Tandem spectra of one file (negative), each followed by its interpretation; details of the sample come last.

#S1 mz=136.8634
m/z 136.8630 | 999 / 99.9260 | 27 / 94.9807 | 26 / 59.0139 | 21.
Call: Reads as inorganic or metal-containing ion. This scan alone may not settle the call. Observed at 14.3 min. CE 77.

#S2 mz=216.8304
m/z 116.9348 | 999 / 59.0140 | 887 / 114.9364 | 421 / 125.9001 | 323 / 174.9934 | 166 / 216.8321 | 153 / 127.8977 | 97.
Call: Reads as inorganic or metal-containing ion. Observed at 14.3 min. CE 77.

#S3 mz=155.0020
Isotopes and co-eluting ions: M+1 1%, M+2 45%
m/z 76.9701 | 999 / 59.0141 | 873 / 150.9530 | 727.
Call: Assigned ions: 76.9701 CHO2S-, 59.0141 C2H3O2-. Ion formula probably C3H7O5S-. Observed at 14.3 min. CE 77.
Chance of each structure for C3H8O5S [M-H]-: methyl 2,2-dihydroxyethanesulfonate, COS(=O)(=O)CC(O)O 10% | other 90%

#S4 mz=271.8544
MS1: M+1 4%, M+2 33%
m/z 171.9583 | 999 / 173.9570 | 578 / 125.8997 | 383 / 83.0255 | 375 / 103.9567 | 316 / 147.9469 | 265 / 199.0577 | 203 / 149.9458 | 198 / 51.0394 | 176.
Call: Reads as inorganic or metal-containing ion. Observed at 14.3 min. CE 77.

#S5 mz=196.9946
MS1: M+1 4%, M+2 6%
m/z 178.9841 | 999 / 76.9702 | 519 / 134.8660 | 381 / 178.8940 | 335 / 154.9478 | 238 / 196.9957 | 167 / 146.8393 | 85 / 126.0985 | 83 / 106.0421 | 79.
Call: Reads as inorganic or metal-containing ion. Observed at 14.3 min. CE 77.

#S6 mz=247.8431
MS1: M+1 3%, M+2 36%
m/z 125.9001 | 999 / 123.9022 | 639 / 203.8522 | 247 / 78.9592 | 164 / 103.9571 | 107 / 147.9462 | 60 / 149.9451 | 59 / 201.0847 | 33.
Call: Reads as inorganic or metal-containing ion. Observed at 14.3 min. CE 77.

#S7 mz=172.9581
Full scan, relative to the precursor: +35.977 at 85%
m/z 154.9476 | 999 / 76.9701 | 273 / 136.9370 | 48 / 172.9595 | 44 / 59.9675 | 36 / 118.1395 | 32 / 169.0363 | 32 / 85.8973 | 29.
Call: The ion is C2H5O5S2-. This scan alone may not settle the call. Observed at 14.3 min. CE 77.

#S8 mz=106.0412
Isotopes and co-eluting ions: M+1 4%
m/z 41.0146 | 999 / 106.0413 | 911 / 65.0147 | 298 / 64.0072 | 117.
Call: Ion formula probably C5H4N3-. Observed at 14.3 min. CE 77.

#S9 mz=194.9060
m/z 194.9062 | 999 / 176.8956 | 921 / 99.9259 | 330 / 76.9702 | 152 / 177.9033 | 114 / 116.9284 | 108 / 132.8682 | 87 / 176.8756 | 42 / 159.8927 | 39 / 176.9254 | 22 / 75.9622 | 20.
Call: Reads as inorganic or metal-containing ion. Observed at 14.3 min. CE 77.

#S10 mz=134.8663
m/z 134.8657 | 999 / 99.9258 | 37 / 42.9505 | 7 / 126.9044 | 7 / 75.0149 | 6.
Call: Reads as inorganic or metal-containing ion. Observed at 14.3 min. CE 77.

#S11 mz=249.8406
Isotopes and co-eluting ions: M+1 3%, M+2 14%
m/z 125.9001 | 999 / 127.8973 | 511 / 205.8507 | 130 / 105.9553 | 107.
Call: Reads as inorganic or metal-containing ion. Observed at 14.3 min. CE 77.

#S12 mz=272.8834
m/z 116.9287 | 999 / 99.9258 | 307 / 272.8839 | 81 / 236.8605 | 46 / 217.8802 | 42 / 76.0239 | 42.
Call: Reads as inorganic or metal-containing ion. This scan alone may not settle the call. Observed at 14.3 min. CE 77.

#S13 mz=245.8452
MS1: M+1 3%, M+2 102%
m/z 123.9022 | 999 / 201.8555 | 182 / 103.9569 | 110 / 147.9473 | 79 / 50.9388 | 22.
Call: Reads as inorganic or metal-containing ion. Observed at 14.4 min. CE 77.

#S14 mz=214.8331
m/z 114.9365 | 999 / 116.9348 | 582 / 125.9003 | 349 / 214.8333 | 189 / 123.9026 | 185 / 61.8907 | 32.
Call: Reads as inorganic or metal-containing ion. Observed at 14.4 min. CE 77.

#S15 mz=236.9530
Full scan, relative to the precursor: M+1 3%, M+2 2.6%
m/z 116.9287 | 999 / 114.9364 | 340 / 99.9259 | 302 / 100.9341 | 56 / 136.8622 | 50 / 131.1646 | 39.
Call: Reads as inorganic or metal-containing ion. This scan alone may not settle the call. Observed at 14.4 min. CE 77.

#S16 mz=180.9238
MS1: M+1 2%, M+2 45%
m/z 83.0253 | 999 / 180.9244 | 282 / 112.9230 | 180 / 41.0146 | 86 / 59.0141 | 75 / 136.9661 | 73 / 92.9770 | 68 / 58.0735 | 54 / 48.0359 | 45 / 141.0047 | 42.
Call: No annotation. Observed at 14.4 min. CE 77.

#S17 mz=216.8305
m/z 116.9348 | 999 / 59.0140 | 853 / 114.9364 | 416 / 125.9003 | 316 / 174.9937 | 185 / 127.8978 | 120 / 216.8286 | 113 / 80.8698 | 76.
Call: Reads as inorganic or metal-containing ion. Observed at 14.4 min. CE 77.

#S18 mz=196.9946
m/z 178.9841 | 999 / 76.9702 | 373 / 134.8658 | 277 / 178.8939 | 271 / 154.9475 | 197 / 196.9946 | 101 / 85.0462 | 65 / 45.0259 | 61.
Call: Reads as inorganic or metal-containing ion. Observed at 14.4 min. CE 77.

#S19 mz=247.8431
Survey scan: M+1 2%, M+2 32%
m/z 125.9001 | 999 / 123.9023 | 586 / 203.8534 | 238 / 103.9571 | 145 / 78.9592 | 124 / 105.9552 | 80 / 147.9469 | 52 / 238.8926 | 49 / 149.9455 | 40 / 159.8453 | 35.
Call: Reads as inorganic or metal-containing ion. Observed at 14.4 min. CE 77.

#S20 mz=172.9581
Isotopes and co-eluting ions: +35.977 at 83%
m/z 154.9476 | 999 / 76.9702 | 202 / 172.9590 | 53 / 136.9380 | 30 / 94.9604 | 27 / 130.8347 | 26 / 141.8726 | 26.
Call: The ion is C2H5O5S2-. This scan alone may not settle the call. Observed at 14.4 min. CE 77.

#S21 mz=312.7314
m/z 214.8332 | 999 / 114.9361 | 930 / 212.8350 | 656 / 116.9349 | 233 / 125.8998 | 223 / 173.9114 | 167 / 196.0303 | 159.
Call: Reads as inorganic or metal-containing ion. Observed at 14.4 min. CE 77.

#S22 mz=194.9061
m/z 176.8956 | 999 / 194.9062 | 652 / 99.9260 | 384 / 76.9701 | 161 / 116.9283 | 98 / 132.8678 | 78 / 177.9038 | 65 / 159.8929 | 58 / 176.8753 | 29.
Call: Reads as inorganic or metal-containing ion. Observed at 14.4 min. CE 77.

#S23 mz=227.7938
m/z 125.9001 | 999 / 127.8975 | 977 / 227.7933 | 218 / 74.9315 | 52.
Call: Reads as inorganic or metal-containing ion. This scan alone may not settle the call. Observed at 14.4 min. CE 77.

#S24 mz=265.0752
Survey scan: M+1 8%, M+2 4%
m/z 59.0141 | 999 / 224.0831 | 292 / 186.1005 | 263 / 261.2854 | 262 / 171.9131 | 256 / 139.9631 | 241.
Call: Ion formula probably C10H17O6S-. This scan alone may not settle the call. Observed at 14.4 min. CE 77.

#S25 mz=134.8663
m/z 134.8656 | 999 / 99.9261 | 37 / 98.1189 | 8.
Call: Reads as inorganic or metal-containing ion. This scan alone may not settle the call. Observed at 14.4 min. CE 77.

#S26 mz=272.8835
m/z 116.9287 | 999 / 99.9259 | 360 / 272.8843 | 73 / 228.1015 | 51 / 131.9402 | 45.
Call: Reads as inorganic or metal-containing ion. This scan alone may not settle the call. Observed at 14.4 min. CE 77.

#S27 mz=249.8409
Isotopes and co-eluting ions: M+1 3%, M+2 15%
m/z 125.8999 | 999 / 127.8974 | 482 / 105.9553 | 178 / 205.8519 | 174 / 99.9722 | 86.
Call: Reads as inorganic or metal-containing ion. Observed at 14.4 min. CE 77.

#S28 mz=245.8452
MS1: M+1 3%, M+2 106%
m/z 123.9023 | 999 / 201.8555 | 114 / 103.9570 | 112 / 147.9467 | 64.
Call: Reads as inorganic or metal-containing ion. Observed at 14.4 min. CE 77.

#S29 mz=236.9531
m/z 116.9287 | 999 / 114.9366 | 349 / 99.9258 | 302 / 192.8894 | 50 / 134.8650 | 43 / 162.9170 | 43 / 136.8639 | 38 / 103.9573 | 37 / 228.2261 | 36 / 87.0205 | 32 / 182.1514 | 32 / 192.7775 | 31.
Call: Reads as inorganic or metal-containing ion. This scan alone may not settle the call. Observed at 14.4 min. CE 77.

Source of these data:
Acquired on: Thermo Orbitrap Exploris 240
Run type: blank
This injection: material: Bacterial cells
Data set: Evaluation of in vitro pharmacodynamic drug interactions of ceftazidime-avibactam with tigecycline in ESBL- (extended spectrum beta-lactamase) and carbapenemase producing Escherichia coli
